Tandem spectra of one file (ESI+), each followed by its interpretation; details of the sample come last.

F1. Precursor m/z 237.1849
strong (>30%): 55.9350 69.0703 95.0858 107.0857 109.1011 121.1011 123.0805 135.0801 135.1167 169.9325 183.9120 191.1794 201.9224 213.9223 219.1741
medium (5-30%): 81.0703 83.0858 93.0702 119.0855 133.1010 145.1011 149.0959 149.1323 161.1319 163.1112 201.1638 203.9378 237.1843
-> Low-mass fragments fit 149.1323 C11H17+, 149.0959 C10H13O+, 135.1167 C10H15+, 133.1010 C10H13+, 123.0805 C8H11O+, 119.0855 C9H11+, 109.1011 C8H13+, 107.0857 C8H11+, 95.0858 C7H11+, 93.0702 C7H9+, 83.0858 C6H11+, 81.0703 C6H9+, 69.0703 C5H9+. Retention 245 s.

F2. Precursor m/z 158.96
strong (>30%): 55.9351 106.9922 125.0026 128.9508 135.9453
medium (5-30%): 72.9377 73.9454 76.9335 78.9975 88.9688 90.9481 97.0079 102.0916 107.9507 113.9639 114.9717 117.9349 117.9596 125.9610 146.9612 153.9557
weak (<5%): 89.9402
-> Likely inorganic or metal-containing ion. Confidence 0.80. Retention 246 s.

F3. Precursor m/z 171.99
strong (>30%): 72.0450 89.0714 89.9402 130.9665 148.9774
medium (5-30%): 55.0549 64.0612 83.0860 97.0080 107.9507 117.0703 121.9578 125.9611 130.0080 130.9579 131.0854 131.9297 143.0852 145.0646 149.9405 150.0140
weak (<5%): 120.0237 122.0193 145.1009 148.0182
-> Likely inorganic or metal-containing ion. Confidence 0.80. Retention 248 s.

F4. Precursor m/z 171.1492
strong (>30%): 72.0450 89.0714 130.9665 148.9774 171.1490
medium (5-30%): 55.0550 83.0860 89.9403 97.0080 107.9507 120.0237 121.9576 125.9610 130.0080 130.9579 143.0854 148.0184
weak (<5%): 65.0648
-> Low-mass fragments fit 89.0714 C3H9N2O+, 83.0860 C6H11+, 72.0450 C3H6NO+. Retention 248 s.

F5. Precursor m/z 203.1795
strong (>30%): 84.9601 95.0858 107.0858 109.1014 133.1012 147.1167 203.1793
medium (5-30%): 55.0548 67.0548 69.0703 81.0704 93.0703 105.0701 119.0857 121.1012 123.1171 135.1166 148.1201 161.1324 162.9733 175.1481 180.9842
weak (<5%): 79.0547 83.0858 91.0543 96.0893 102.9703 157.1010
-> Low-mass fragments fit 161.1324 C12H17+, 147.1167 C11H15+, 135.1166 C10H15+, 133.1012 C10H13+, 123.1171 C9H15+, 119.0857 C9H11+, 109.1014 C8H13+, 107.0858 C8H11+, 105.0701 C8H9+, 95.0858 C7H11+, 93.0703 C7H9+, 91.0543 C7H7+, 83.0858 C6H11+, 81.0704 C6H9+, 79.0547 C6H7+, 69.0703 C5H9+, 67.0548 C5H7+, 55.0548 C4H7+. Retention 248 s.

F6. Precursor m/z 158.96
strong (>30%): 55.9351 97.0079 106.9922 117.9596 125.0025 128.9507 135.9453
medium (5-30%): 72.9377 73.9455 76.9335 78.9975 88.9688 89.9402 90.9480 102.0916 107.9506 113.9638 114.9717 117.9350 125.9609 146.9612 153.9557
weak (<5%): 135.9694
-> Likely inorganic or metal-containing ion. Confidence 0.80. Retention 249 s.

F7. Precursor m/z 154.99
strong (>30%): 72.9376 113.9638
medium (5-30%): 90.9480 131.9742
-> Likely inorganic or metal-containing ion. Confidence 0.80. Retention 249 s.

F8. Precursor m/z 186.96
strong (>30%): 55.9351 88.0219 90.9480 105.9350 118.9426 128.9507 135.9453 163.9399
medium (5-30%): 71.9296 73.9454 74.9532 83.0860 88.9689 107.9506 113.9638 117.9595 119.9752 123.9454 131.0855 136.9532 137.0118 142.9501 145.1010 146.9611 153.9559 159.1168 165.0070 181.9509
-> Likely inorganic or metal-containing ion. Confidence 0.80. Retention 250 s.

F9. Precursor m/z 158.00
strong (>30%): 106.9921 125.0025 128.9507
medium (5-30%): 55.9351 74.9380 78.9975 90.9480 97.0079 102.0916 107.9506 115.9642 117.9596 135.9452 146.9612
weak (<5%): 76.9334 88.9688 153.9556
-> Likely inorganic or metal-containing ion. Confidence 0.80. Retention 251 s.

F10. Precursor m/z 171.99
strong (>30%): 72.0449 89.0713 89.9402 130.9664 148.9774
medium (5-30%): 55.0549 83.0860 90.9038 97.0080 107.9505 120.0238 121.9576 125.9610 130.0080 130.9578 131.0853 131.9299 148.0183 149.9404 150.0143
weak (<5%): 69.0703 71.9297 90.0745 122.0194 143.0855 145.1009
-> Likely inorganic or metal-containing ion. Confidence 0.80. Retention 251 s.

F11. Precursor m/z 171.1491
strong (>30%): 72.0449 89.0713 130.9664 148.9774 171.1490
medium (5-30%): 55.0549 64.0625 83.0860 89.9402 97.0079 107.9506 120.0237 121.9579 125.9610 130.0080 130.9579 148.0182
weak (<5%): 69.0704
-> Low-mass fragments fit 89.0713 C3H9N2O+, 83.0860 C6H11+, 72.0449 C3H6NO+. Retention 252 s.

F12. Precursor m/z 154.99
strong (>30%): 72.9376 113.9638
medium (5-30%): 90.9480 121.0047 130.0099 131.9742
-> Likely inorganic or metal-containing ion. Confidence 0.80. Retention 253 s.

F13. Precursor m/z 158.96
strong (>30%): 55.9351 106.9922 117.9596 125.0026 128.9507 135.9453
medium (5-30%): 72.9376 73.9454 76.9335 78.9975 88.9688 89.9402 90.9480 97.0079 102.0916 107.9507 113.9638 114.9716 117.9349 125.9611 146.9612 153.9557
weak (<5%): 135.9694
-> Probably not a sample metabolite as such: calcium adduct ion, CaC4H2NO2Na+. Confidence 0.69. Retention 253 s.

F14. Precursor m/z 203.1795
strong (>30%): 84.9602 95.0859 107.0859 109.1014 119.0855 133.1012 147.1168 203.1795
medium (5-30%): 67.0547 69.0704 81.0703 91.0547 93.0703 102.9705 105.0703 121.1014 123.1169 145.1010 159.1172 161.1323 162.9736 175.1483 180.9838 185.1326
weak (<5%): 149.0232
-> Low-mass fragments fit 161.1323 C12H17+, 159.1172 C12H15+, 147.1168 C11H15+, 145.1010 C11H13+, 133.1012 C10H13+, 123.1169 C9H15+, 119.0855 C9H11+, 109.1014 C8H13+, 107.0859 C8H11+, 105.0703 C8H9+, 95.0859 C7H11+, 93.0703 C7H9+, 91.0547 C7H7+, 81.0703 C6H9+, 69.0704 C5H9+, 67.0547 C5H7+. Retention 254 s.

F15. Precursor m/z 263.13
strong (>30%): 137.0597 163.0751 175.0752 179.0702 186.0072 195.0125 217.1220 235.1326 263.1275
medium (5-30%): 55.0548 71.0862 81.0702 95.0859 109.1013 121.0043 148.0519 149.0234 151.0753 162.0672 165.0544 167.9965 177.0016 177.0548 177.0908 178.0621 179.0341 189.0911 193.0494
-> Probably not a sample metabolite as such: calcium adduct ion, CaC12H24O2Na+. Confidence 0.58. Retention 254 s.

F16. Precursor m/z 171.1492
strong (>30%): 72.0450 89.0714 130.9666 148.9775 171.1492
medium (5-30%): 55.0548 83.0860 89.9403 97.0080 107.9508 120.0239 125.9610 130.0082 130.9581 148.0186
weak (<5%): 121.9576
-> Low-mass fragments fit 89.0714 C3H9N2O+, 83.0860 C6H11+, 72.0450 C3H6NO+, 55.0548 C4H7+. Retention 255 s.

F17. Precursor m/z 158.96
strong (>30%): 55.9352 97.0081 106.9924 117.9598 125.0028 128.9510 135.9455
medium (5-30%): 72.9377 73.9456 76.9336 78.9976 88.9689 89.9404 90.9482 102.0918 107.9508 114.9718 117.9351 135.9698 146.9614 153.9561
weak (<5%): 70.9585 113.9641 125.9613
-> Probably not a sample metabolite as such: calcium adduct ion, CaC4H2NO2Na+. Confidence 0.69. Retention 256 s.

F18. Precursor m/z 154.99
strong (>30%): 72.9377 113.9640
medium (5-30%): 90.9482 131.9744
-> Likely inorganic or metal-containing ion. Confidence 0.80. Retention 257 s.

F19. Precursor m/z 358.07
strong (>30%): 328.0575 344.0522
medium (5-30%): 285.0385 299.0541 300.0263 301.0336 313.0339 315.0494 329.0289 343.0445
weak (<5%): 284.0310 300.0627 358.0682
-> Probably not a sample metabolite as such: iron adduct ion, FeC14H22O7+. Confidence 0.90. Retention 258 s.

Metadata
Source: Euphorbiaceae
Mass spectrometer: Q-Exactive Plus
Preparation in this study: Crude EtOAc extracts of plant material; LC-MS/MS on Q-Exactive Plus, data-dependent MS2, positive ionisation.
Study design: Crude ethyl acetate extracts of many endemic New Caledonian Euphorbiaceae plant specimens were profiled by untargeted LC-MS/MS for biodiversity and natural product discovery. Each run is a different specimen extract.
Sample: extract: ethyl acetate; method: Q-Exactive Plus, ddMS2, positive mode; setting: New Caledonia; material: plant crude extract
Title: New Caledonian Euphorbiaceae part2
